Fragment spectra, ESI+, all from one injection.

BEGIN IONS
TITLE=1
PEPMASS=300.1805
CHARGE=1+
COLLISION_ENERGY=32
67.0543 15 C5H7+
81.0699 35 C6H9+
95.0854 35 C7H11+
97.0647 24 C6H9O+
99.0440 26 C5H7O2+
101.0598 15 C5H9O2+
105.0695 13 C8H9+
107.0855 13 C8H11+
109.0647 55 C7H9O+
109.1011 76 C8H13+
111.0439 74 C6H7O2+
111.0802 20 C7H11O+
113.0597 26 C6H9O2+
119.0851 18 C9H11+
121.1010 24
123.0801 57
127.0748 11 C7H11O2+
137.0959 73 C9H13O+
147.0800 23 C10H11O+
155.1061 17 C9H15O2+
165.0907 55 C10H13O2+
179.1062 11 C11H15O2+
183.1011 35 C10H15O3+
183.1740 37 C12H23O+
219.1740 25
225.1132 12 C12H17O4+
229.1583 12
237.1482 15 C14H21O3+
237.1852 22
247.1687 50
249.1484 59
265.1434 22 C15H21O4+
265.1791 80
283.1531 100 C15H23O5+
283.1898 85
300.1787 13 C15H26NO5+ precursor
END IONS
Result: C15H26NO5+; most likely C15H22O5 as [M+NH4]+. No structure assigned. Estimated probability 0.84. RT = 1.9 min

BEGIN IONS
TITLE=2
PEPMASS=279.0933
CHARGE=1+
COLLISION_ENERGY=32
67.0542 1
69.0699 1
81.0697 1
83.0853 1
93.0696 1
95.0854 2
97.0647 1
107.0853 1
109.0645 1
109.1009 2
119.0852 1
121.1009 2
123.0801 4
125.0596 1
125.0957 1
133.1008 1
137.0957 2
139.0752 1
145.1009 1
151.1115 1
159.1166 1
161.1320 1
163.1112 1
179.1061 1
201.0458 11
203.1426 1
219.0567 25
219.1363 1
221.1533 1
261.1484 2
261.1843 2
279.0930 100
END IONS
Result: Ion formula probably C18H16OP+. The spectrum may be mixed. RT = 1.9 min

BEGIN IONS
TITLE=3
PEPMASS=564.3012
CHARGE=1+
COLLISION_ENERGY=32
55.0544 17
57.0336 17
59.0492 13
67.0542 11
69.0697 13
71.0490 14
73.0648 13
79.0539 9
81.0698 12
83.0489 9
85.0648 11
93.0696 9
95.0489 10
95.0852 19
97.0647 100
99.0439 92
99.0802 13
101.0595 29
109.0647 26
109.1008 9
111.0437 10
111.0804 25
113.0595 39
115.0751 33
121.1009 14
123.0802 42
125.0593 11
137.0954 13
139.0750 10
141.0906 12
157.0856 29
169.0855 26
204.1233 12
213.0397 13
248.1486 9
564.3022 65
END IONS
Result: Tentative formulas, best first: C26H46NO12+ (100% of fragment height). Under C26H46NO12+: peaks explained: 248.1486 C11H22NO5+, 213.0397 C9H9O6+, 204.1233 C9H18NO4+, 169.0855 C9H13O3+, 157.0856 C8H13O3+, 141.0906 C8H13O2+, 139.0750 C8H11O2+, 137.0954 C9H13O+, 125.0593 C7H9O2+, 115.0751 C6H11O2+, 113.0595 C6H9O2+, 111.0804 C7H11O+, 111.0437 C6H7O2+, 109.1008 C8H13+, 109.0647 C7H9O+, 101.0595 C5H9O2+, 99.0802 C6H11O+, 99.0439 C5H7O2+, 97.0647 C6H9O+, 95.0852 C7H11+, 95.0489 C6H7O+, 93.0696 C7H9+, 85.0648 C5H9O+, 83.0489 C5H7O+, 81.0698 C6H9+, 79.0539 C6H7+, 73.0648 C4H9O+, 71.0490 C4H7O+, 69.0697 C5H9+, 67.0542 C5H7+, 59.0492 C3H7O+, 57.0336 C3H5O+, 55.0544 C4H7+. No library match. RT = 1.9 min

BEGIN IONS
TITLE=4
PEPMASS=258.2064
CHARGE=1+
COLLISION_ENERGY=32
69.0698 21 C5H9+
73.0648 13 C4H9O+
81.0698 23 C6H9+
83.0854 19 C6H11+
85.0647 16 C5H9O+
93.0698 11 C7H9+
95.0854 22 C7H11+
97.0646 14 C6H9O+
99.0803 18 C6H11O+
107.0854 39 C8H11+
109.1010 35 C8H13+
111.0802 28 C7H11O+
113.0595 51 C6H9O2+
119.0854 16 C9H11+
121.1008 46
122.1041 10
123.0801 23
123.1165 100
125.0958 13 C8H13O+
127.1114 18 C8H15O+
135.1165 11 C10H15+
145.1011 13 C11H13+
147.1166 33 C11H15+
161.1319 11 C12H17+
163.1477 56 C12H19+
165.1272 18 C11H17O+
181.1579 11 C12H21O+
187.1478 25 C14H19+
195.1375 11 C12H19O2+
199.1687 67 C12H23O2+
205.1585 25 C14H21O+
223.1328 29
223.1693 67 C14H23O2+
241.1073 12
241.1433 57
241.1796 43 C14H25O3+
END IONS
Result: C14H28NO3+; most likely C14H24O3 as [M+NH4]+. No structure assigned. Estimated probability 0.84. The spectrum may be mixed. RT = 1.8 min

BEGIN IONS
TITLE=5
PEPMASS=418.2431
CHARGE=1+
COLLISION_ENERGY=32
55.0543 19 C4H7+
57.0335 19 C3H5O+
59.0491 15 C3H7O+
67.0541 18 C5H7+
69.0697 18 C5H9+
71.0491 20 C4H7O+
81.0697 18 C6H9+
83.0489 16 C5H7O+
85.0646 19 C5H9O+
93.0697 19 C7H9+
95.0493 20 C6H7O+
95.0855 32 C7H11+
97.0646 100 C6H9O+
99.0439 96 C5H7O2+
99.0804 26 C6H11O+
101.0596 27 C5H9O2+
107.0853 13 C8H11+
109.0643 27 C7H9O+
109.1007 20 C8H13+
111.0803 43 C7H11O+
113.0594 87 C6H9O2+
115.0747 22 C6H11O2+
121.1004 22
123.0801 54
123.1165 16
125.0593 14 C7H9O2+
125.0957 14 C8H13O+
131.0700 13 C6H11O3+
137.0956 23 C9H13O+
139.0750 13 C8H11O2+
141.0907 13 C8H13O2+
153.0910 15 C9H13O2+
157.0853 27 C8H13O3+
341.1957 32 C18H29O6+
401.2164 13 C20H33O8+
418.2414 77 C20H36NO8+ precursor
END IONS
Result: Ion formula probably C20H36NO8+. Estimated probability 0.77. RT = 2.0 min

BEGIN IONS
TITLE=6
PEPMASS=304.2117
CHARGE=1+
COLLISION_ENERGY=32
55.0543 32 C4H7+
57.0336 33 C3H5O+
59.0491 25 C3H7O+
69.0698 25 C5H9+
71.0490 35 C4H7O+
81.0699 34 C6H9+
83.0489 24 C5H7O+
83.0854 53 C6H11+
85.0281 23 C4H5O2+
85.0646 36 C5H9O+
95.0851 32 C7H11+
97.0646 71 C6H9O+
99.0439 97 C5H7O2+
99.0803 61 C6H11O+
101.0597 35 C5H9O2+
107.0850 22 C8H11+
109.0646 46 C7H9O+
109.1010 31 C8H13+
111.0802 64 C7H11O+
113.0595 100 C6H9O2+
115.0754 26 C6H11O2+
121.1007 60
123.0802 46
123.1164 34
125.0957 49 C8H13O+
127.0749 59 C7H11O2+
139.1115 25 C9H15O+
141.0904 25 C8H13O2+
167.1063 25 C10H15O2+
169.0859 35
211.1322 60 C12H19O3+
227.1268 23 C12H19O4+
269.1378 26
269.1739 55 C15H25O4+
287.1485 27
287.1849 48 C15H27O5+
END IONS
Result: C15H30NO5+; most likely C15H26O5 as [M+NH4]+. No structure assigned. Estimated probability 0.84. The spectrum may be mixed. RT = 1.9 min

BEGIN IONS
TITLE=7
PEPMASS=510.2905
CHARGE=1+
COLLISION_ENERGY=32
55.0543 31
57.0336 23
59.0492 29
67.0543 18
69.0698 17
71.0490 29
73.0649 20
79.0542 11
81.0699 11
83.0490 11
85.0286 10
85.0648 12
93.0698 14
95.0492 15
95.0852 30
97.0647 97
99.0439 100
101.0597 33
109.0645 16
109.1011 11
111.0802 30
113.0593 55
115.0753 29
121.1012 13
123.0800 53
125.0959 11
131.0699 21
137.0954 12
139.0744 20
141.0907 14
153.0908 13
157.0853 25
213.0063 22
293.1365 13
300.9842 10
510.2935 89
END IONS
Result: By mass alone: 109.1011 C8H13+, 95.0852 C7H11+, 93.0698 C7H9+, 85.0286 C4H5O2+, 81.0699 C6H9+, 79.0542 C6H7+, 73.0649 C4H9O+, 69.0698 C5H9+, 67.0543 C5H7+, 59.0492 C3H7O+, 57.0336 C3H5O+, 55.0543 C4H7+. Tentative formulas, best first: C23H44NO11+ (100% of fragment height); C27H44NO6S+ (100% of fragment height). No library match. RT = 1.9 min

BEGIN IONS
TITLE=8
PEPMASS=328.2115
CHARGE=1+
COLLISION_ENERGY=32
67.0543 15 C5H7+
81.0700 15 C6H9+
93.0698 15 C7H9+
95.0854 34 C7H11+
97.0647 92 C6H9O+
99.0439 37 C5H7O2+
99.0805 16 C6H11O+
101.0598 15 C5H9O2+
107.0855 25 C8H11+
109.0645 21 C7H9O+
109.1011 48 C8H13+
111.0439 16 C6H7O2+
111.0803 36 C7H11O+
113.0594 44 C6H9O2+
119.0850 18 C9H11+
121.1010 28
123.0802 100
123.1168 19
125.0959 20 C8H13O+
135.0802 19 C9H11O+
137.0957 53 C9H13O+
139.0746 20 C8H11O2+
141.0905 24 C8H13O2+
147.1167 19 C11H15+
153.0909 15 C9H13O2+
175.1113 28 C12H15O+
179.1063 19 C11H15O2+
193.1223 21 C12H17O2+
213.0898 15
251.1636 36 C15H23O3+
275.2011 23
293.1746 40 C17H25O4+
293.2117 30
311.1483 20
311.1851 83 C17H27O5+
311.2221 64
END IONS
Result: C17H30NO5+; most likely C17H26O5 as [M+NH4]+. No structure assigned. Estimated probability 0.77. RT = 1.9 min

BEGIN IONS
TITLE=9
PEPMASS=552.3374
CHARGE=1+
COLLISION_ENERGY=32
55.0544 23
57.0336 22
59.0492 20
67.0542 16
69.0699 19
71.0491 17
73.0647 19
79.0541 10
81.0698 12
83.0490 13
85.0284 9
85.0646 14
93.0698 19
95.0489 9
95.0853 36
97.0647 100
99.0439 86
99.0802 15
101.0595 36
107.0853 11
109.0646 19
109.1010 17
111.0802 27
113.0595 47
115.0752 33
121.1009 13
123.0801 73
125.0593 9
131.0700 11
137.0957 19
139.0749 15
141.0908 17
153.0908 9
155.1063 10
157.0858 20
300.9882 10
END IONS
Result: Tentative formulas, best first: C26H50NO11+ (100% of fragment height). Under C26H50NO11+: fragments: 157.0858 C8H13O3+, 155.1063 C9H15O2+, 153.0908 C9H13O2+, 141.0908 C8H13O2+, 139.0749 C8H11O2+, 137.0957 C9H13O+, 131.0700 C6H11O3+, 125.0593 C7H9O2+, 115.0752 C6H11O2+, 113.0595 C6H9O2+, 111.0802 C7H11O+, 109.1010 C8H13+, 109.0646 C7H9O+, 107.0853 C8H11+, 101.0595 C5H9O2+, 99.0802 C6H11O+, 99.0439 C5H7O2+, 97.0647 C6H9O+, 95.0853 C7H11+, 95.0489 C6H7O+, 93.0698 C7H9+, 85.0646 C5H9O+, 85.0284 C4H5O2+, 83.0490 C5H7O+, 81.0698 C6H9+, 79.0541 C6H7+, 73.0647 C4H9O+, 71.0491 C4H7O+, 69.0699 C5H9+, 67.0542 C5H7+, 59.0492 C3H7O+, 57.0336 C3H5O+, 55.0544 C4H7+. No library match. RT = 1.9 min

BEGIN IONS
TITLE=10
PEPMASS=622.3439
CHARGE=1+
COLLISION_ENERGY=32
55.0543 19 C4H7+
57.0335 14 C3H5O+
59.0492 13 C3H7O+
67.0541 14 C5H7+
69.0697 14 C5H9+
71.0491 12 C4H7O+
73.0648 11 C4H9O+
79.0543 11 C6H7+
81.0697 12 C6H9+
83.0489 9 C5H7O+
85.0648 12 C5H9O+
93.0698 11 C7H9+
95.0489 14 C6H7O+
95.0854 27 C7H11+
97.0647 100 C6H9O+
99.0439 95 C5H7O2+
99.0802 11 C6H11O+
101.0595 32 C5H9O2+
107.0853 12 C8H11+
109.0646 21 C7H9O+
109.1007 10 C8H13+
111.0438 11 C6H7O2+
111.0803 24 C7H11O+
113.0594 45 C6H9O2+
115.0751 28 C6H11O2+
121.1006 11
123.0802 57
127.0752 11 C7H11O2+
137.0956 14 C9H13O+
139.0751 13 C8H11O2+
141.0904 12 C8H13O2+
153.0906 10 C9H13O2+
155.1064 10 C9H15O2+
157.0857 27 C8H13O3+
169.0859 17 C9H13O3+
622.3468 36 C29H52NO13+ precursor
END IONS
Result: Ion formula probably C29H52NO13+. Estimated probability 0.81. RT = 1.9 min

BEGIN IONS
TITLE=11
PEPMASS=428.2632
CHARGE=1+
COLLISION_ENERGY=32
81.0697 28 C6H9+
93.0697 15 C7H9+
95.0854 45 C7H11+
97.0647 69 C6H9O+
99.0439 48 C5H7O2+
99.0802 18 C6H11O+
101.0594 23 C5H9O2+
107.0853 25 C8H11+
109.0646 70 C7H9O+
109.1010 43 C8H13+
111.0439 38 C6H7O2+
111.0802 41 C7H11O+
113.0595 49 C6H9O2+
115.0754 24 C6H11O2+
119.0853 16 C9H11+
121.1010 26
123.0801 100
123.1165 23
125.0594 18 C7H9O2+
125.0956 19 C8H13O+
127.0750 19 C7H11O2+
137.0956 50 C9H13O+
139.0748 30 C8H11O2+
149.0958 15 C10H13O+
151.0391 22 C8H7O3+
153.0906 20 C9H13O2+
155.1062 15 C9H15O2+
157.0852 15 C8H13O3+
169.0856 54 C9H13O3+
238.1153 24
294.1779 17
395.1953 33
395.2479 17
412.2397 30
413.2044 41
413.2598 18
END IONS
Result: Ion formula probably C22H38NO7+. Estimated probability 0.81. RT = 1.9 min

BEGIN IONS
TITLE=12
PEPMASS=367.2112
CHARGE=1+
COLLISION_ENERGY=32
67.0541 16 C5H7+
81.0698 19 C6H9+
83.0488 15 C5H7O+
85.0648 15 C5H9O+
93.0697 22 C7H9+
95.0491 15 C6H7O+
95.0853 31 C7H11+
97.0647 44 C6H9O+
99.0439 30 C5H7O2+
99.0804 14 C6H11O+
101.0595 21 C5H9O2+
107.0851 29 C8H11+
109.0646 33 C7H9O+
109.1010 32 C8H13+
111.0440 17 C6H7O2+
111.0803 27 C7H11O+
113.0593 26 C6H9O2+
119.0852 16 C9H11+
121.1010 40
123.0801 100
123.1162 18
125.0593 14 C7H9O2+
135.0798 15 C9H11O+
137.0589 14 C8H9O2+
137.0957 29 C9H13O+
139.0748 29 C8H11O2+
151.0751 14 C9H11O2+
153.0910 16 C9H13O2+
163.1109 15 C11H15O+
165.0905 14 C10H13O2+
179.1059 19 C11H15O2+
213.0587 13
309.1683 14 C17H25O5+
331.1909 23 C20H27O4+
349.1982 37 C20H29O5+
367.2109 99 C20H31O6+ precursor
END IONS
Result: Ion formula probably C20H31O6+. Estimated probability 0.82. RT = 1.8 min

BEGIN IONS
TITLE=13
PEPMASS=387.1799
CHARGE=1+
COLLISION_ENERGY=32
105.0697 100 C8H9+
121.0645 6 C8H9O+
387.1786 4 C22H27O6+ precursor
END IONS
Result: Ion formula probably C22H27O6+. Estimated probability 0.64. RT = 1.9 min.
Chance of each structure for C22H26O6 [M+H]+: 0.49 Cc1ccc(C2OC3COC(c4ccc(C)cc4)OC3C(C(O)CO)O2)cc1; 0.51 none of these

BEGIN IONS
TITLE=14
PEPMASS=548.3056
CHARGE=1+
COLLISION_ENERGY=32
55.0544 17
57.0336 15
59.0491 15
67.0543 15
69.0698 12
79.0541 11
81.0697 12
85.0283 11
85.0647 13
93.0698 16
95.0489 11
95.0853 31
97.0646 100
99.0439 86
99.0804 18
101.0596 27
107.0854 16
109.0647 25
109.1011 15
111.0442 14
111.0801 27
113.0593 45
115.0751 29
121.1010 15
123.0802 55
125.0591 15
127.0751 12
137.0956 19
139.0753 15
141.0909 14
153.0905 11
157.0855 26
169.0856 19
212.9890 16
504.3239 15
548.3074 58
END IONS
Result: By mass alone: 111.0442 C6H7O2+, 109.1011 C8H13+, 107.0854 C8H11+, 95.0853 C7H11+, 93.0698 C7H9+, 85.0283 C4H5O2+, 81.0697 C6H9+, 79.0541 C6H7+, 69.0698 C5H9+, 67.0543 C5H7+, 59.0491 C3H7O+, 57.0336 C3H5O+, 55.0544 C4H7+. Tentative formulas, best first: C26H46NO11+ (96% of fragment height). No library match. RT = 1.9 min

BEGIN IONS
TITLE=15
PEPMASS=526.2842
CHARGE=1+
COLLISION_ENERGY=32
55.0544 12 C4H7+
57.0336 18 C3H5O+
59.0493 13 C3H7O+
67.0544 10 C5H7+
69.0334 7 C4H5O+
69.0697 7 C5H9+
71.0491 18 C4H7O+
73.0647 10 C4H9O+
79.0541 7 C6H7+
81.0698 6 C6H9+
83.0489 8 C5H7O+
85.0647 12 C5H9O+
87.0439 7 C4H7O2+
93.0699 10 C7H9+
95.0490 7 C6H7O+
95.0856 16 C7H11+
97.0647 48 C6H9O+
99.0439 49 C5H7O2+
99.0801 5 C6H11O+
101.0595 16 C5H9O2+
107.0852 7 C8H11+
109.0645 11 C7H9O+
109.1010 6 C8H13+
111.0437 6 C6H7O2+
111.0802 15 C7H11O+
113.0594 24 C6H9O2+
115.0753 10 C6H11O2+
121.1008 7
123.0800 27
131.0700 15 C6H11O3+
137.0956 10 C9H13O+
139.0748 9 C8H11O2+
141.0905 7 C8H13O2+
157.0856 7 C8H13O3+
212.8279 8
526.2850 100 C23H44NO12+ precursor
END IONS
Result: Ion formula probably C23H44NO12+. Estimated probability 0.56. RT = 1.9 min

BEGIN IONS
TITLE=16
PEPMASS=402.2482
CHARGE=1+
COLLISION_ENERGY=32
55.0542 14 C4H7+
57.0335 12 C3H5O+
59.0491 13 C3H7O+
67.0541 12 C5H7+
69.0696 18 C5H9+
81.0696 17 C6H9+
93.0696 17 C7H9+
95.0487 12 C6H7O+
95.0853 31 C7H11+
97.0647 78 C6H9O+
99.0439 100 C5H7O2+
99.0802 17 C6H11O+
101.0596 23 C5H9O2+
107.0854 23 C8H11+
109.0647 27 C7H9O+
109.1010 23 C8H13+
111.0802 40 C7H11O+
113.0595 66 C6H9O2+
115.0751 17 C6H11O2+
119.0854 13 C9H11+
121.1009 48
123.0802 84
123.1167 28
125.0959 16 C8H13O+
127.0749 15 C7H11O2+
137.0956 25 C9H13O+
139.0746 16 C8H11O2+
141.0905 14 C8H13O2+
149.0959 15 C10H13O+
157.0856 48 C8H13O3+
167.1063 29 C10H15O2+
179.1062 13 C11H15O2+
325.2006 58 C18H29O5+
367.2058 18
385.2202 18 C20H33O7+
402.2496 34 C20H36NO7+ precursor
END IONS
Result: Ion formula probably C20H36NO7+. Estimated probability 0.80. RT = 1.9 min

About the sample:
Sample origin: Mus musculus
MS platform: Thermo Q Exactive HF hybrid Orbitrap
This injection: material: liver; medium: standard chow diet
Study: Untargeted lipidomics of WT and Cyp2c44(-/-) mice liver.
